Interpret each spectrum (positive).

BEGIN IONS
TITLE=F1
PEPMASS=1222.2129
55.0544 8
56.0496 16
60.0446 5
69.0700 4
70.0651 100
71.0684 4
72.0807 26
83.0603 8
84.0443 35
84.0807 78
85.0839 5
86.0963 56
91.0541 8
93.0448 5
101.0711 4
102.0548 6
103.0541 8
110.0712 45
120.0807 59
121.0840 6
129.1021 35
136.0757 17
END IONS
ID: Fragments with one fitting formula: 136.0757 C8H10NO+, 129.1021 C6H13N2O+, 120.0807 C8H10N+, 110.0712 C5H8N3+, 103.0541 C8H7+, 102.0548 C4H8NO2+, 93.0448 C5H5N2+, 91.0541 C7H7+, 86.0963 C5H12N+, 84.0807 C5H10N+, 84.0443 C4H6NO+, 83.0603 C4H7N2+, 72.0807 C4H10N+, 70.0651 C4H8N+, 60.0446 C2H6NO+, 56.0496 C3H6N+, 55.0544 C4H7+. Possible markers: 136.0757 (tyrosine immonium), 120.0807 (phenylalanine immonium), 110.0712 (histidine immonium). Retention time: 292 s.

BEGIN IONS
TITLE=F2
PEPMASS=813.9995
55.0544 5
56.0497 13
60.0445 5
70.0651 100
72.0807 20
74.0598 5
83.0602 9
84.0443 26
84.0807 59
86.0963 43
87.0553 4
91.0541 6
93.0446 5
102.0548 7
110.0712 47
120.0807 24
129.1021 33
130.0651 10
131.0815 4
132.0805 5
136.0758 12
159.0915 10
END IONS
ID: Fragments with one fitting formula: 159.0915 C10H11N2+, 136.0758 C8H10NO+, 130.0651 C9H8N+, 129.1021 C6H13N2O+, 120.0807 C8H10N+, 110.0712 C5H8N3+, 102.0548 C4H8NO2+, 93.0446 C5H5N2+, 91.0541 C7H7+, 86.0963 C5H12N+, 84.0807 C5H10N+, 84.0443 C4H6NO+, 83.0602 C4H7N2+, 72.0807 C4H10N+, 70.0651 C4H8N+, 60.0445 C2H6NO+, 56.0497 C3H6N+, 55.0544 C4H7+. Possible markers: 120.0807 (phenylalanine immonium), 110.0712 (histidine immonium), 86.0963 (leucine or isoleucine immonium). Retention time: 292 s.

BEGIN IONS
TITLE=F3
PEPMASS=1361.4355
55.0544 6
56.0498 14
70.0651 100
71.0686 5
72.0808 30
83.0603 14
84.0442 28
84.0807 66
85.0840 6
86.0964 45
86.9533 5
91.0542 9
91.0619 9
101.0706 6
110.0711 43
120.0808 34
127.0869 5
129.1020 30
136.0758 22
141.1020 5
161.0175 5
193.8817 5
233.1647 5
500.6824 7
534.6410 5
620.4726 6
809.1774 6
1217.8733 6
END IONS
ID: Fragments with one fitting formula: 141.1020 C7H13N2O+, 136.0758 C8H10NO+, 129.1020 C6H13N2O+, 127.0869 C6H11N2O+, 120.0808 C8H10N+, 110.0711 C5H8N3+, 101.0706 C4H9N2O+, 91.0542 C7H7+, 86.0964 C5H12N+, 84.0807 C5H10N+, 84.0442 C4H6NO+, 83.0603 C4H7N2+, 72.0808 C4H10N+, 70.0651 C4H8N+, 56.0498 C3H6N+, 55.0544 C4H7+. Possible markers: 136.0758 (tyrosine immonium), 120.0808 (phenylalanine immonium), 110.0711 (histidine immonium). Retention time: 295 s.

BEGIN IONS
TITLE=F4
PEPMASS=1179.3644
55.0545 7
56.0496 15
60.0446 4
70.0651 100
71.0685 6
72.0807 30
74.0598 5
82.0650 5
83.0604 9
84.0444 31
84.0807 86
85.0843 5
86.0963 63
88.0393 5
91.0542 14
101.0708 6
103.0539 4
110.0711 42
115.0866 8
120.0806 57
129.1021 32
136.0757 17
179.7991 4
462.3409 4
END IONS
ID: Fragments with one fitting formula: 136.0757 C8H10NO+, 129.1021 C6H13N2O+, 120.0806 C8H10N+, 115.0866 C5H11N2O+, 110.0711 C5H8N3+, 101.0708 C4H9N2O+, 91.0542 C7H7+, 86.0963 C5H12N+, 84.0807 C5H10N+, 84.0444 C4H6NO+, 83.0604 C4H7N2+, 72.0807 C4H10N+, 70.0651 C4H8N+, 56.0496 C3H6N+, 55.0545 C4H7+. Possible markers: 136.0757 (tyrosine immonium), 120.0806 (phenylalanine immonium), 110.0711 (histidine immonium). Retention time: 296 s.

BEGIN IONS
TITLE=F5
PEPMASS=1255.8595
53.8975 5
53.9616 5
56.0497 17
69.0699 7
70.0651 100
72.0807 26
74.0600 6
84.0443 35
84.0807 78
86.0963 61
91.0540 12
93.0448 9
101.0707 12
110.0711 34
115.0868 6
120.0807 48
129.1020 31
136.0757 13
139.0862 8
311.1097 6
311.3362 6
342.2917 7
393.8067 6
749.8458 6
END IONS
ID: Fragments with one fitting formula: 139.0862 C7H11N2O+, 136.0757 C8H10NO+, 129.1020 C6H13N2O+, 120.0807 C8H10N+, 115.0868 C5H11N2O+, 110.0711 C5H8N3+, 101.0707 C4H9N2O+, 93.0448 C5H5N2+, 91.0540 C7H7+, 86.0963 C5H12N+, 84.0807 C5H10N+, 84.0443 C4H6NO+, 74.0600 C3H8NO+, 72.0807 C4H10N+, 70.0651 C4H8N+, 69.0699 C5H9+, 56.0497 C3H6N+. Possible markers: 120.0807 (phenylalanine immonium), 110.0711 (histidine immonium), 86.0963 (leucine or isoleucine immonium). Retention time: 292 s.

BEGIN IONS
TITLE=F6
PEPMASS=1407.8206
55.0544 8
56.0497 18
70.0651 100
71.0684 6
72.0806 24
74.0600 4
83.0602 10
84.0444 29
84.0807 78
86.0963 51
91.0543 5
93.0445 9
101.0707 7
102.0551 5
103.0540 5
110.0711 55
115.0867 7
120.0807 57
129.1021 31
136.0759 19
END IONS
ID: Fragments with one fitting formula: 136.0759 C8H10NO+, 129.1021 C6H13N2O+, 120.0807 C8H10N+, 115.0867 C5H11N2O+, 110.0711 C5H8N3+, 103.0540 C8H7+, 102.0551 C4H8NO2+, 101.0707 C4H9N2O+, 93.0445 C5H5N2+, 86.0963 C5H12N+, 84.0807 C5H10N+, 84.0444 C4H6NO+, 83.0602 C4H7N2+, 72.0806 C4H10N+, 70.0651 C4H8N+, 56.0497 C3H6N+, 55.0544 C4H7+. Possible markers: 136.0759 (tyrosine immonium), 120.0807 (phenylalanine immonium), 110.0711 (histidine immonium). Retention time: 292 s.

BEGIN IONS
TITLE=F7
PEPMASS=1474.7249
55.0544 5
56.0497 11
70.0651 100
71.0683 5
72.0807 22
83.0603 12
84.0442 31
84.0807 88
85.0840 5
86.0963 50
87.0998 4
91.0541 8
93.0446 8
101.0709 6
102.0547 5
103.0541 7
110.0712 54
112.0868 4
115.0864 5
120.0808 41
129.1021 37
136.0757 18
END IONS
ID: Fragments with one fitting formula: 136.0757 C8H10NO+, 129.1021 C6H13N2O+, 120.0808 C8H10N+, 110.0712 C5H8N3+, 103.0541 C8H7+, 102.0547 C4H8NO2+, 101.0709 C4H9N2O+, 93.0446 C5H5N2+, 91.0541 C7H7+, 86.0963 C5H12N+, 84.0807 C5H10N+, 84.0442 C4H6NO+, 83.0603 C4H7N2+, 72.0807 C4H10N+, 70.0651 C4H8N+, 56.0497 C3H6N+. Possible markers: 136.0757 (tyrosine immonium), 120.0808 (phenylalanine immonium), 110.0712 (histidine immonium). Retention time: 292 s.

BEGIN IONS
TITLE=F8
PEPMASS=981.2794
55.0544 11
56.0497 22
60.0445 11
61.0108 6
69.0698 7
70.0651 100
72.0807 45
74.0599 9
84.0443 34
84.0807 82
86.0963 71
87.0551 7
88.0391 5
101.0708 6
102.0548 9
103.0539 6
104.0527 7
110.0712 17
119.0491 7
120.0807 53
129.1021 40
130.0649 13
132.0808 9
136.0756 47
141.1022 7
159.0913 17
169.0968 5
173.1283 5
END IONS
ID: Fragments with one fitting formula: 173.1283 C8H17N2O2+, 169.0968 C8H13N2O2+, 159.0913 C10H11N2+, 141.1022 C7H13N2O+, 136.0756 C8H10NO+, 132.0808 C9H10N+, 130.0649 C9H8N+, 129.1021 C6H13N2O+, 120.0807 C8H10N+, 110.0712 C5H8N3+, 103.0539 C8H7+, 102.0548 C4H8NO2+, 101.0708 C4H9N2O+, 88.0391 C3H6NO2+, 87.0551 C3H7N2O+, 86.0963 C5H12N+, 84.0807 C5H10N+, 84.0443 C4H6NO+, 74.0599 C3H8NO+, 72.0807 C4H10N+, 70.0651 C4H8N+, 69.0698 C5H9+, 60.0445 C2H6NO+, 56.0497 C3H6N+, 55.0544 C4H7+. Possible markers: 159.0913 (tryptophan immonium), 136.0756 (tyrosine immonium), 120.0807 (phenylalanine immonium). Retention time: 297 s.

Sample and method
Source: Mus musculus
MS platform: Q Exactive
Material: ileum
Extract: 70% methanol
Data set: BAAT knockout mouse metabolome
Accession: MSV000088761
